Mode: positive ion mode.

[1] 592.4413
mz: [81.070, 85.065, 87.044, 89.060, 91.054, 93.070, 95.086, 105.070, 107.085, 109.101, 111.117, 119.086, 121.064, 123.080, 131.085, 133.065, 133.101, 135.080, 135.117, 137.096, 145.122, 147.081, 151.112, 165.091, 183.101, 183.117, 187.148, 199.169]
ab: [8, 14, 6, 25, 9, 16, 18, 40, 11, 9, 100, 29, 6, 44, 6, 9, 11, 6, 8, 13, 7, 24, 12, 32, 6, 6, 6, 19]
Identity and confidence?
Candidate ion formulas, none certain: C31H62NO9+ 0.67. If C31H62NO9+: assigned ions: 199.169 C12H23O2+, 187.148 C14H19+, 183.117 C14H15+, 183.101 C10H15O3+, 165.091 C10H13O2+, 151.112 C10H15O+, 147.081 C10H11O+, 145.122 C8H17O2+, 137.096 C9H13O+, 135.117 C10H15+, 135.080 C9H11O+, 133.101 C10H13+, 133.065 C9H9O+, 131.085 C10H11+, 123.080 C8H11O+, 121.064 C8H9O+, 119.086 C9H11+, 111.117 C8H15+, 109.101 C8H13+, 107.085 C8H11+, 105.070 C8H9+, 95.086 C7H11+, 93.070 C7H9+, 91.054 C7H7+, 87.044 C4H7O2+, 85.065 C5H9O+, 81.070 C6H9+. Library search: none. RT = 691 s

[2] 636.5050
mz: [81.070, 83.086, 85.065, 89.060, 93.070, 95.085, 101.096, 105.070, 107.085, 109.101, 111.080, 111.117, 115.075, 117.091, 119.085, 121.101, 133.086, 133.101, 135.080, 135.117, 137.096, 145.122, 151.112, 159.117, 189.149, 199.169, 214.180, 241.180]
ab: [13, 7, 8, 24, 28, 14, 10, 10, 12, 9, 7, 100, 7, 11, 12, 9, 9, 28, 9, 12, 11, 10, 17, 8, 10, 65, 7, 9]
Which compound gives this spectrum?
Candidate ion formulas, none certain: C34H70NO9+ 0.82. Top candidate: [M+NH4]+ of C34H66O9. If C34H70NO9+: main product ions: 241.180 C14H25O3+, 214.180 C12H24NO2+, 199.169 C12H23O2+, 189.149 C10H21O3+, 159.117 C12H15+, 151.112 C10H15O+, 145.122 C8H17O2+, 137.096 C9H13O+, 135.117 C10H15+, 135.080 C9H11O+, 133.101 C10H13+, 119.085 C9H11+, 117.091 C6H13O2+, 115.075 C6H11O2+, 111.117 C8H15+, 111.080 C7H11O+, 109.101 C8H13+, 107.085 C8H11+, 105.070 C8H9+, 101.096 C6H13O+, 95.085 C7H11+, 93.070 C7H9+, 85.065 C5H9O+, 83.086 C6H11+, 81.070 C6H9+. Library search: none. RT = 692 s

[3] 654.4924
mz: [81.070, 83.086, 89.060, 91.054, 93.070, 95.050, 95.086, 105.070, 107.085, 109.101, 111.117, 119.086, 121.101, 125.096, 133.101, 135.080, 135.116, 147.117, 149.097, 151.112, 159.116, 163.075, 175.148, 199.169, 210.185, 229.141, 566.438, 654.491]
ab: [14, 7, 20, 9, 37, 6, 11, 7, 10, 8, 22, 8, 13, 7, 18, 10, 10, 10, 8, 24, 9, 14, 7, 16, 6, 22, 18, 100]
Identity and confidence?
Fragments with one fitting formula: 159.116 C12H15+, 151.112 C10H15O+, 147.117 C11H15+, 135.116 C10H15+, 135.080 C9H11O+, 133.101 C10H13+, 125.096 C8H13O+, 119.086 C9H11+, 111.117 C8H15+, 109.101 C8H13+, 107.085 C8H11+, 105.070 C8H9+, 95.086 C7H11+, 95.050 C6H7O+, 93.070 C7H9+, 91.054 C7H7+, 89.060 C4H9O2+, 83.086 C6H11+, 81.070 C6H9+. Possible markers: 91.054 (benzyl or tropylium), 89.060 (polyethylene glycol unit). Candidate ion formulas, none certain: C35H69NNaO8+ 0.09. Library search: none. RT = 692 s

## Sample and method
Source given for the study: environmental samples
MS platform: Q Exactive
Preparation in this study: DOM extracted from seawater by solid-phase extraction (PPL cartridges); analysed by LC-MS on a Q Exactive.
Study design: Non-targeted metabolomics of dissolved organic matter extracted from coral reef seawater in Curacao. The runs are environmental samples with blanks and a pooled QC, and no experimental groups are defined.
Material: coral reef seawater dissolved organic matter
Setting: coral reef
Method: Q Exactive LC-MS
Extract: solid-phase extraction (PPL)
Data set: DOM - Curacao Coral Reef
MassIVE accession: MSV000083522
